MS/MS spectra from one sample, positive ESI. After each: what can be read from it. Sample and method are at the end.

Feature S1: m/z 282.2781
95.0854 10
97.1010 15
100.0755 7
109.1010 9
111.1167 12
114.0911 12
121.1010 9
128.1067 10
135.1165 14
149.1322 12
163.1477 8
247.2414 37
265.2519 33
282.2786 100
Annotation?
Tentatively the lipid FA 18:1 amide (C18H35NO, [M+H]+). It comes off at 76.8 min.
Annotated peaks: 95.0854: C7H11+ | 97.1010: C7H13+ | 100.0755: C5H10NO+ | 109.1010: C8H13+ | 111.1167: C8H15+ | 114.0911: C6H12NO+ | 121.1010: C9H13+ | 128.1067: C7H14NO+ | 135.1165: C10H15+ | 149.1322: C11H17+ | 247.2414: C18H31+ (H2O + NH3 lost) | 265.2519: C18H33O+ (NH3 lost) | 282.2786: precursor

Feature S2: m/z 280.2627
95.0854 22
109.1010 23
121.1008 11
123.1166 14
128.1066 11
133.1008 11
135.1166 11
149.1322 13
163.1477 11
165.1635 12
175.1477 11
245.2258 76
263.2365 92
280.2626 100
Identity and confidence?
Probably FA 18:2 amide, C18H33NO, as [M+H]+. It comes off at 76.8 min.
Annotated peaks: 95.0854: C7H11+ | 109.1010: C8H13+ | 121.1008: C9H13+ | 123.1166: C9H15+ | 128.1066: C7H14NO+ | 133.1008: C10H13+ | 135.1166: C10H15+ | 149.1322: C11H17+ | 163.1477: C12H19+ | 165.1635: C12H21+ | 245.2258: C18H29+ (H2O + NH3 lost) | 263.2365: C18H31O+ (NH3 lost) | 280.2626: precursor

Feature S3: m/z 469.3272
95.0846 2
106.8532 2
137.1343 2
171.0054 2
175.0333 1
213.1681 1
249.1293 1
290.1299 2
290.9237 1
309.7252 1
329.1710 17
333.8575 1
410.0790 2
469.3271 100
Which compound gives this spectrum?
Ion formula probably C28H46NaO4+. It comes off at 76.5 min.
Structure candidates for C28H46O4 [M+Na]+, most likely first: bis(2-propylheptyl) benzene-1,2-dicarboxylate, CCCCCC(CCC)COC(=O)c1ccccc1C(=O)OCC(CCC)CCCCC 10% | bis(3,7-dimethyloctyl) benzene-1,2-dicarboxylate, CC(C)CCCC(C)CCOC(=O)c1ccccc1C(=O)OCCC(C)CCCC(C)C 5% | CCCCCC(CCC)COC(=O)c1ccccc1C(=O)OCC(CCC)CC(C)CC 3% | other 82%
Annotated peaks: 95.0846: C7H11+ | 329.1710: C18H26NaO4+ | 469.3271: precursor

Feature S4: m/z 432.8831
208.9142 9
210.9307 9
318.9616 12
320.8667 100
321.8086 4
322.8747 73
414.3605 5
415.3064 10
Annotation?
Reads as inorganic or metal-containing ion. It comes off at 76.7 min.

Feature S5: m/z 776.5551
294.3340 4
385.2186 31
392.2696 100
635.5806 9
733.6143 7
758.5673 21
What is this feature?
Composition C45H79NO7P+; not identified further. Likely class: Glycerophospholipids. This scan alone may not settle the call. It comes off at 76.6 min.

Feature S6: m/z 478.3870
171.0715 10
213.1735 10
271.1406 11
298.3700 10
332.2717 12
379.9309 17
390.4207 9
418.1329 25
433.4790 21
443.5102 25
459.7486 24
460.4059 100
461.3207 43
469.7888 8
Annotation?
Ion formula probably C29H52NO4+. Much of the strong signal is not assigned to this ion. It comes off at 76.6 min.

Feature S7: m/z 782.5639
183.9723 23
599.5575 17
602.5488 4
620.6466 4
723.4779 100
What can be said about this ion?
Ion formula probably C44H81NO8P+. This scan alone may not settle the call. It comes off at 76.7 min.

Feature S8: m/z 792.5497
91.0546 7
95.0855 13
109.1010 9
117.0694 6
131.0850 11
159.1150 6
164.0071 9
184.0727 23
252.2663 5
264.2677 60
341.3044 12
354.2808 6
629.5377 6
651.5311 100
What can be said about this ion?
Composition C45H79NO8P+; not identified further. Likely class: Glycerophospholipids. It comes off at 76.6 min.
Annotated peaks: 91.0546: C7H7+ | 95.0855: C7H11+ | 109.1010: C8H13+ | 117.0694: C9H9+ | 131.0850: C10H11+ | 184.0727: C5H15NO4P+ | 264.2677: C18H34N+ | 341.3044: C21H41O3+

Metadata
Species: Mus musculus
MS platform: LTQ Orbitrap Velos
Study design: Lipidomics of C57BL/6J mouse cortex after infection with wild-type West Nile virus, an E218A mutant, or mock inoculation with PBS. Samples were collected at 1, 2, 4 and 6 days after infection with 5 mice per group.
Preparation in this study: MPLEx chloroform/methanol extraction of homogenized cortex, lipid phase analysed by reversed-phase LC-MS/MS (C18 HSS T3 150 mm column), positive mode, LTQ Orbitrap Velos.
This injection: method: LC-MS/MS lipidomics, positive mode, C18 150 mm; time: 2 days; extract: MPLEx chloroform/methanol, lipid phase; treatment: mock (PBS); strain: C57BL/6J; material: brain cortex
Title: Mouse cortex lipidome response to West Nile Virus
